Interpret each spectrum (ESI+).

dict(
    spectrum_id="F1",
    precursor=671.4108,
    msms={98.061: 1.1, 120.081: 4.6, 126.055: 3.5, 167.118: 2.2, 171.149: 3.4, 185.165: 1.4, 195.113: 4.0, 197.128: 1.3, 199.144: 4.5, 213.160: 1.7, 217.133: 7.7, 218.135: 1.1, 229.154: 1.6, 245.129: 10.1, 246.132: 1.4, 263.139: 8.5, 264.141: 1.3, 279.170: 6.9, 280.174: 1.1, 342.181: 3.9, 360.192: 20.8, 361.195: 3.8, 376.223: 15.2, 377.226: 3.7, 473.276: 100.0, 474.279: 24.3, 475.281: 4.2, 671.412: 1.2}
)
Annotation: Tentatively CC(C)CC(NC(=O)C(Cc1ccccc1)NC(=O)C1CCCN1C(=O)C1CCCN1C(=O)C(NC(=O)C(N)C(C)C)C(C)C)C(=O)O or a related isomer (C35H54N6O7, [M+H]+). Class: Polypeptides. (p = 0.58). Elutes at 4.0 min.
Peak formulas, by exact mass: 671.412 C35H55N6O7+ precursor; 263.139 C14H19N2O3+; 245.129 C14H17N2O2+; 217.133 C13H17N2O+; 199.144 C10H19N2O2+; 120.081 C8H10N+
Possible structures for C35H54N6O7 [M+H]+ (probability): CC(C)CC(NC(=O)C(Cc1ccccc1)NC(=O)C1CCCN1C(=O)C1CCCN1C(=O)C(NC(=O)C(N)C(C)C)C(C)C)C(=O)O: 58%; CCC(C)C(NC(=O)C(Cc1ccccc1)NC(=O)C1CCCN1C(=O)C1CCCN1C(=O)C(NC(=O)C(N)C(C)C)C(C)C)C(=O)O (in silico): 5%; none of these: 37%

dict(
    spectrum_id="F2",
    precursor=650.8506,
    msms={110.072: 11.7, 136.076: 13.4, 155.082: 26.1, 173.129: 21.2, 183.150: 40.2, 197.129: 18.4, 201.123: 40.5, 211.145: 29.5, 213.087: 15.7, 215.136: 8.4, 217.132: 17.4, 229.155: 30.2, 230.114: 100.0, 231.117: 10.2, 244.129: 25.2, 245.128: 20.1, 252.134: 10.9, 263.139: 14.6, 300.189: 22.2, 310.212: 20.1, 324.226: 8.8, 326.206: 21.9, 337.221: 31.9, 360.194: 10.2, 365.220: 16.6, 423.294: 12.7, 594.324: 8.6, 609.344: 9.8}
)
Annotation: No confident formula. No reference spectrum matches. Elutes at 4.1 min.

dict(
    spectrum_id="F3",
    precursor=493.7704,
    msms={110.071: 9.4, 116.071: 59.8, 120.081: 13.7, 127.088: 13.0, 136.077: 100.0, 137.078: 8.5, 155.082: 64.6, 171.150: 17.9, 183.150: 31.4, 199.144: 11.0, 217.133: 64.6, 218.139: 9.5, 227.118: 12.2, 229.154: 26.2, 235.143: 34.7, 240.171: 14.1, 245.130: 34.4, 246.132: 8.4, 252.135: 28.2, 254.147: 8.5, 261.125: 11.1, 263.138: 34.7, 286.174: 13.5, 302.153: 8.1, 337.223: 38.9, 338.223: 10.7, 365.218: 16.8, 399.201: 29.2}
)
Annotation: Fragments with one fitting formula: 127.088 C6H11N2O+, 116.071 C5H10NO2+. No confident formula. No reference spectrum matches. Elutes at 4.1 min.

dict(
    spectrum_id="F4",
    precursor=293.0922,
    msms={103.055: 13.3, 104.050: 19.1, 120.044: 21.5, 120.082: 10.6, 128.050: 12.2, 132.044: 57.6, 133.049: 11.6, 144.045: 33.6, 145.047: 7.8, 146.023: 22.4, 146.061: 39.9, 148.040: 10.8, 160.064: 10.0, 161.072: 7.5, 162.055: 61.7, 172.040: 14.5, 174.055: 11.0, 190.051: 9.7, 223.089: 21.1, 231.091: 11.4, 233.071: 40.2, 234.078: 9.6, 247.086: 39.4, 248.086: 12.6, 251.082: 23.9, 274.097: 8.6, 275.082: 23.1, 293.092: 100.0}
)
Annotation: C17H13N2O3+; most likely C17H12N2O3 as [M+H]+. No structure assigned. (p = 0.87). Elutes at 4.2 min.
Peak formulas, by exact mass: 293.092 C17H13N2O3+ precursor; 275.082 C17H11N2O2+ loss of H2O; 251.082 C15H11N2O2+ loss of C2H2O; 247.086 C16H11N2O+ loss of CH2O2; 233.071 C15H9N2O+ loss of C2H4O2; 231.091 C16H11N2+ loss of CH2O3; 223.089 C14H11N2O+ loss of C3H2O2; 190.051 C10H8NO3+; 174.055 C10H8NO2+; 172.040 C10H6NO2+; 162.055 C9H8NO2+; 161.072 C9H9N2O+; 148.040 C8H6NO2+; 146.061 C9H8NO+; 144.045 C9H6NO+; 132.044 C8H6NO+; 128.050 C9H6N+; 120.044 C7H6NO+; 104.050 C7H6N+; 103.055 C8H7+
Possible structures (probability): O=C1CC2(O)c3ccccc3N3C(=O)c4ccccc4N1C32 as [M+H]+: 18%; 2-[(2,5-dioxo-1-phenylpyrrolidin-3-yl)amino]benzoic acid, O=C(O)c1ccccc1NC1CC(=O)N(c2ccccc2)C1=O as [M+H-H2O]+: 7%; 3-(1,2-benzoxazol-3-yl)-1-phenylpyrrolidine-2,5-dione, O=C1CC(c2noc3ccccc23)C(=O)N1c1ccccc1 as [M+H]+: 4%; none of these: 71%

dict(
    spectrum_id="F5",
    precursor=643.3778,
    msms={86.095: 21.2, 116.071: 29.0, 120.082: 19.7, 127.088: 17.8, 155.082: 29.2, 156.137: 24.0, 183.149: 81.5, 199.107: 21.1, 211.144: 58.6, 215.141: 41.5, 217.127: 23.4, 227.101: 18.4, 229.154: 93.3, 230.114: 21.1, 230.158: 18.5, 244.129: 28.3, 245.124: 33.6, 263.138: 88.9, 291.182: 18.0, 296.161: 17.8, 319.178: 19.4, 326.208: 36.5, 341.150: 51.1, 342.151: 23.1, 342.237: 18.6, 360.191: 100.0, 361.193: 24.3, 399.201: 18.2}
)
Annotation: C33H51N6O7+; most likely C33H50N6O7 as [M+H]+. No structure assigned. A better scan would help confirm this. (p = 0.82). Elutes at 4.2 min.
Peak formulas, by exact mass: 326.208 C16H28N3O4+; 245.124 C9H17N4O4+; 244.129 C10H18N3O4+; 230.114 C9H16N3O4+; 229.154 C11H21N2O3+; 217.127 C8H17N4O3+; 211.144 C11H19N2O2+; 199.107 C9H15N2O3+; 183.149 C10H19N2O+; 155.082 C7H11N2O2+; 127.088 C6H11N2O+; 120.082 C8H10N+; 116.071 C5H10NO2+; 86.095 C5H12N+

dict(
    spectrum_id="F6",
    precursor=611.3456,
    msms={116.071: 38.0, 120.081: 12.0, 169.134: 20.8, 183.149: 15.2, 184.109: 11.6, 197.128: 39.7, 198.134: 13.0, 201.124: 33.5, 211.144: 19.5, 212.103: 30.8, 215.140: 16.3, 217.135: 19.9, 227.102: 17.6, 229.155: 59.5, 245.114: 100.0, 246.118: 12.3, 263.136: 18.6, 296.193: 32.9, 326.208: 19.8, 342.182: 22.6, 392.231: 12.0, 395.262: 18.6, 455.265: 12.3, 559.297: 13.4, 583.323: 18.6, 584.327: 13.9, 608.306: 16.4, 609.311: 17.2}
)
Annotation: Fragments with one fitting formula: 116.071 C5H10NO2+. No confident formula. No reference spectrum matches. Elutes at 4.2 min.

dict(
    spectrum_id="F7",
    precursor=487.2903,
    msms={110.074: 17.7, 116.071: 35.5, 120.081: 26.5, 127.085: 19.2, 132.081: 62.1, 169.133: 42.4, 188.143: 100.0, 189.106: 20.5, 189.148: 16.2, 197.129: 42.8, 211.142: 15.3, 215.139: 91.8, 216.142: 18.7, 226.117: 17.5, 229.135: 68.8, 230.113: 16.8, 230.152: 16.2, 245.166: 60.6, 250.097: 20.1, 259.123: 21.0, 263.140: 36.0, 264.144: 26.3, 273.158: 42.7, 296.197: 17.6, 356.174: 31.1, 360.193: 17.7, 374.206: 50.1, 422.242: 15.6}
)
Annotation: C26H39N4O5+; most likely C26H38N4O5 as [M+H]+. No structure assigned. A better scan would help confirm this. (p = 0.73). Elutes at 4.2 min.
Peak formulas, by exact mass: 422.242 C25H32N3O3+ loss of CH7NO2; 374.206 C20H28N3O4+; 356.174 C23H22N3O+; 296.197 C15H26N3O3+; 263.140 C14H19N2O3+; 259.123 C18H15N2+; 250.097 C15H12N3O+; 245.166 C15H21N2O+; 230.113 C9H16N3O4+; 229.135 C14H17N2O+; 226.117 C10H16N3O3+; 215.139 C10H19N2O3+; 197.129 C10H17N2O2+; 188.143 C13H18N+; 169.133 C9H17N2O+; 132.081 C9H10N+; 127.085 C6H11N2O+; 120.081 C8H10N+; 116.071 C5H10NO2+

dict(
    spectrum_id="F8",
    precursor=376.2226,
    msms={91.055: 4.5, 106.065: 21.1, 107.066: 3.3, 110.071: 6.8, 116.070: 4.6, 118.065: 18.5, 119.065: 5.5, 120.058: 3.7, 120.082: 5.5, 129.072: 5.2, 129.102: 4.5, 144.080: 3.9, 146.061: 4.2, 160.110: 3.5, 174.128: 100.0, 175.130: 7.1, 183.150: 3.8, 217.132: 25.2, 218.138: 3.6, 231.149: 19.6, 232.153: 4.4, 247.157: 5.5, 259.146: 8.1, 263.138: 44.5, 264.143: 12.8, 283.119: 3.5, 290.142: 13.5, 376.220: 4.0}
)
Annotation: Tentative composition C20H30N3O4+. Class: Carboxylic acids and derivatives. A better scan would help confirm this. (p = 0.86). Elutes at 4.2 min.
Peak formulas, by exact mass: 376.220 C20H30N3O4+ precursor; 263.138 C14H19N2O3+; 259.146 C15H19N2O2+; 231.149 C14H19N2O+; 217.132 C13H17N2O+; 174.128 C12H16N+; 146.061 C9H8NO+; 129.102 C6H13N2O+; 120.082 C8H10N+; 118.065 C8H8N+; 116.070 C5H10NO2+; 110.071 C5H8N3+; 106.065 C7H8N+; 91.055 C7H7+

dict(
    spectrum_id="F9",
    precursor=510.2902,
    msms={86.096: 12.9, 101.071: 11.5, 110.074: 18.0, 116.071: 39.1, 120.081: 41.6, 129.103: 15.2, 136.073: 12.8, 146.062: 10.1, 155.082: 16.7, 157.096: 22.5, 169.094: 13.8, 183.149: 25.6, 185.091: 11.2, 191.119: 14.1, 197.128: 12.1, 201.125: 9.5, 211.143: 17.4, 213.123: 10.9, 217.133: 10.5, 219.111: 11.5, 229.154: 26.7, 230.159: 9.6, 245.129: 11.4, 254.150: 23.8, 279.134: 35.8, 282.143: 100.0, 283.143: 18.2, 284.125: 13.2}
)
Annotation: Fragments with one fitting formula: 116.071 C5H10NO2+, 101.071 C4H9N2O+, 86.096 C5H12N+. No confident formula. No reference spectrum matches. Elutes at 4.2 min.

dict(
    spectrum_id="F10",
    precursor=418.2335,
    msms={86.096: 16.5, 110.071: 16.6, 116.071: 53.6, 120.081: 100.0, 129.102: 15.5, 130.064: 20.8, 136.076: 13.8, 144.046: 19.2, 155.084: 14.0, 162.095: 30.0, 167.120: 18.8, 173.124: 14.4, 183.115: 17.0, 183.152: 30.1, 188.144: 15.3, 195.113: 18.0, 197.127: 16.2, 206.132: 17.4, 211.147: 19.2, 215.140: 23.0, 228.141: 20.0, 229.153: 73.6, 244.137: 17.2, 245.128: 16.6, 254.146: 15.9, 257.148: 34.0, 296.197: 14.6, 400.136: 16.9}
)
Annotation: Fragments with one fitting formula: 167.120 C9H15N2O+, 116.071 C5H10NO2+, 86.096 C5H12N+. Often a marker: 86.096 (leucine or isoleucine immonium); isomers are possible. No confident formula. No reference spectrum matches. Elutes at 4.3 min.

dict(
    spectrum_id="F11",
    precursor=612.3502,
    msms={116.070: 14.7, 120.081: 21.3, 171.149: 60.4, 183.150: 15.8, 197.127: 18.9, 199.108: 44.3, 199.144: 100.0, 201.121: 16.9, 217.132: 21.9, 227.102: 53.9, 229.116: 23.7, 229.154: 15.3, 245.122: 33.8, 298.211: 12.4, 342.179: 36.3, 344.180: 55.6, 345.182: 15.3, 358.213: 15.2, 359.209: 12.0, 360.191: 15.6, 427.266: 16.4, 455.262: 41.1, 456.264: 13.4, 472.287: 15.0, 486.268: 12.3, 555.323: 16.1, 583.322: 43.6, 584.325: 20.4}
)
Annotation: Fragments with one fitting formula: 116.070 C5H10NO2+. No confident formula. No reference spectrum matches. Elutes at 4.3 min.

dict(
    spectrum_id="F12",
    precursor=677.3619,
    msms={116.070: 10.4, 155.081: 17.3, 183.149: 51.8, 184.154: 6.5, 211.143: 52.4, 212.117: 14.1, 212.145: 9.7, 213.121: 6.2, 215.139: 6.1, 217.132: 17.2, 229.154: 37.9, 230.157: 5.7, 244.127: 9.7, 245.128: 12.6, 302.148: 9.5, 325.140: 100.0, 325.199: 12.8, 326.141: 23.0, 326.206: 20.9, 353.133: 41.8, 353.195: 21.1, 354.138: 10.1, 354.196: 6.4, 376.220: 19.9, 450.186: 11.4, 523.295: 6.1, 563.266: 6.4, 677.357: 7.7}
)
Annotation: C36H49N6O7+; most likely C36H48N6O7 as [M+H]+. No structure assigned. Class: Polypeptides. A better scan would help confirm this. (p = 0.90). Elutes at 4.3 min.
Peak formulas, by exact mass: 245.128 C14H17N2O2+; 229.154 C11H21N2O3+; 215.139 C10H19N2O3+; 212.117 C13H14N3+; 183.149 C10H19N2O+; 155.081 C7H11N2O2+; 116.070 C5H10NO2+

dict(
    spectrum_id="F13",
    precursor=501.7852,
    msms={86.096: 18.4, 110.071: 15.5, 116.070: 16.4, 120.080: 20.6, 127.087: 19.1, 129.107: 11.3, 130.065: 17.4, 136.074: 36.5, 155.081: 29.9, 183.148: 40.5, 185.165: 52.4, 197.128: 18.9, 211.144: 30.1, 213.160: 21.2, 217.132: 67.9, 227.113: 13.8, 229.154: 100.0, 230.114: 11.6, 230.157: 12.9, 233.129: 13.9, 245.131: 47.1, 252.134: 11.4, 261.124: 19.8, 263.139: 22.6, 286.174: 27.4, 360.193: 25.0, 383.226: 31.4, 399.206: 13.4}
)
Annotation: Fragments with one fitting formula: 116.070 C5H10NO2+, 86.096 C5H12N+. Often a marker: 86.096 (leucine or isoleucine immonium); isomers are possible. No confident formula. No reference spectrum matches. Elutes at 4.3 min.

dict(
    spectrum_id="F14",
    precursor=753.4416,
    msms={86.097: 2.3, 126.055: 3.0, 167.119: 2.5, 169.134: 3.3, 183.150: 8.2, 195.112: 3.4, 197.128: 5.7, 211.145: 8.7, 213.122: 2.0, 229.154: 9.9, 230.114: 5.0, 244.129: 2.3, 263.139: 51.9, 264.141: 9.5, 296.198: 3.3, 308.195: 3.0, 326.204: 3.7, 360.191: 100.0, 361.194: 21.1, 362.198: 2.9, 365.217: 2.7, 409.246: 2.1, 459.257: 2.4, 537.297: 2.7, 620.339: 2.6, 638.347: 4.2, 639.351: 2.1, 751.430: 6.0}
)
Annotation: No confident formula. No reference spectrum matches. Elutes at 4.3 min.

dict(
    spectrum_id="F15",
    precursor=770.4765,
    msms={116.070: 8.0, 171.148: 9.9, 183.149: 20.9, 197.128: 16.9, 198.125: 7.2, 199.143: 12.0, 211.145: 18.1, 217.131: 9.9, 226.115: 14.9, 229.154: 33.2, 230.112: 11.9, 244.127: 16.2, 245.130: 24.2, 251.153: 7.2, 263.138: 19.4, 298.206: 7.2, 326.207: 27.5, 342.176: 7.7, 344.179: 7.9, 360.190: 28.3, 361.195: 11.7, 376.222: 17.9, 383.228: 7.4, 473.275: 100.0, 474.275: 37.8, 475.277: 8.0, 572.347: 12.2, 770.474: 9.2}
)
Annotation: C40H64N7O8+; most likely C40H63N7O8 as [M+H]+. No structure assigned. Class: Polypeptides. A better scan would help confirm this. (p = 0.85). Elutes at 4.3 min.
Peak formulas, by exact mass: 770.474 C40H64N7O8+ precursor; 245.130 C14H17N2O2+; 229.154 C11H21N2O3+; 226.115 C5H16N5O5+; 217.131 C8H17N4O3+; 211.145 C11H19N2O2+; 198.125 C9H16N3O2+; 197.128 C10H17N2O2+; 183.149 C10H19N2O+; 171.148 C9H19N2O+
Possible structures for C40H63N7O8 [M+H]+ (probability): CC(C)CC(NC(=O)C(Cc1ccccc1)NC(=O)C1CCCN1C(=O)C1CCCN1C(=O)C(NC(=O)C(NC(=O)C(N)C(C)C)C(C)C)C(C)C)C(=O)O (in silico): 13%; none of these: 87%

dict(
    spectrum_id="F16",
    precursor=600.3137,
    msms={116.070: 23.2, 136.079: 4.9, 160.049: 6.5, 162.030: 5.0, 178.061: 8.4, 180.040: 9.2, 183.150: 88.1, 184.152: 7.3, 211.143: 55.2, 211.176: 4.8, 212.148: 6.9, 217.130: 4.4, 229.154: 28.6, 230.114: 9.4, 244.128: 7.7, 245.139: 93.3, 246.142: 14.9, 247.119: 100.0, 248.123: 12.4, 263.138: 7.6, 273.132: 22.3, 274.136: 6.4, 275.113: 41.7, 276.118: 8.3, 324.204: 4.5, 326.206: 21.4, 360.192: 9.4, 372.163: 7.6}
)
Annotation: Tentative composition C29H42N7O7+. (p = 0.62). Elutes at 4.4 min.
Peak formulas, by exact mass: 229.154 C11H21N2O3+; 217.130 C8H17N4O3+; 211.143 C11H19N2O2+; 183.150 C10H19N2O+; 180.040 C7H6N3O3+; 178.061 C8H8N3O2+; 162.030 C7H4N3O2+; 116.070 C5H10NO2+

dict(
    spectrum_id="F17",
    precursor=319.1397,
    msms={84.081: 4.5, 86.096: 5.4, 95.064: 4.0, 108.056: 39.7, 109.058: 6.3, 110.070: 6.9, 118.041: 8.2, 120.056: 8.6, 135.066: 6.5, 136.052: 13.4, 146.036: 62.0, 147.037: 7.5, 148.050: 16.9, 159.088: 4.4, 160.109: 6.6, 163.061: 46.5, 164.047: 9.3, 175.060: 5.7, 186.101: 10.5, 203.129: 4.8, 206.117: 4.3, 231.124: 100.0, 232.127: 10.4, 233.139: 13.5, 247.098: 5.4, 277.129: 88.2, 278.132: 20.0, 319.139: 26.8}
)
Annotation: C15H19N4O4+; most likely C15H18N4O4 as [M+H]+. No structure assigned. (p = 0.83). Elutes at 4.4 min.
Peak formulas, by exact mass: 319.139 C15H19N4O4+ precursor; 277.129 C13H17N4O3+ loss of C2H2O; 233.139 C12H17N4O+ loss of C3H2O3; 231.124 C12H15N4O+ loss of C3H4O3; 206.117 C12H16NO2+; 186.101 C11H12N3+; 175.060 C8H7N4O+; 163.061 C7H7N4O+; 160.109 C6H14N3O2+; 159.088 C5H11N4O2+; 148.050 C7H6N3O+; 146.036 C7H4N3O+; 120.056 C6H6N3+; 118.041 C6H4N3+; 110.070 C5H8N3+; 108.056 C5H6N3+; 86.096 C5H12N+; 84.081 C5H10N+

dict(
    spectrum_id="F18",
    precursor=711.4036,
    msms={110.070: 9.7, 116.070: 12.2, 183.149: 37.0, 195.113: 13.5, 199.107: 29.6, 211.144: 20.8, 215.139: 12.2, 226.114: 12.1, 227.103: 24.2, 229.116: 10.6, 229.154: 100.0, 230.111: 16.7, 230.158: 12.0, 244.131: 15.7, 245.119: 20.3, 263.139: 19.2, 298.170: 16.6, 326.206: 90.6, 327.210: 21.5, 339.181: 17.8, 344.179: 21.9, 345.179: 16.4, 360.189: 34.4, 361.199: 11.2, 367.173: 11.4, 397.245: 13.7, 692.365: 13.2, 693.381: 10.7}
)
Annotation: Fragments with one fitting formula: 116.070 C5H10NO2+. No confident formula. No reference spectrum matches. Elutes at 4.4 min.

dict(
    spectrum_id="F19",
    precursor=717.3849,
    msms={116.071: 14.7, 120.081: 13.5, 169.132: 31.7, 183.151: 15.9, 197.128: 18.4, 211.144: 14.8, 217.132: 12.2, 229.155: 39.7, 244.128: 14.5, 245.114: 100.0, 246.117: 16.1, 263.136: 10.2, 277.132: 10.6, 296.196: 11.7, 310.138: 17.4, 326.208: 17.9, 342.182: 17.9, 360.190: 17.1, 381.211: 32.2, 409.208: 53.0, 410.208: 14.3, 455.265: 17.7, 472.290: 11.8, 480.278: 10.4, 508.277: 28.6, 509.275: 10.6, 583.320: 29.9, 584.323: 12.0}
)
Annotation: Fragments with one fitting formula: 116.071 C5H10NO2+. No confident formula. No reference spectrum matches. Elutes at 4.4 min.

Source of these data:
Source given for the study: environmental samples
Mass spectrometer: maXis
Preparation in this study: C18 reversed-phase UHPLC on a Bruker maXis Impact, positive polarity LC-MS/MS.
This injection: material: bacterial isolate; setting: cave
Study: Cave Bacteria Metabolic Profiling
Keywords: Cave Bacteria
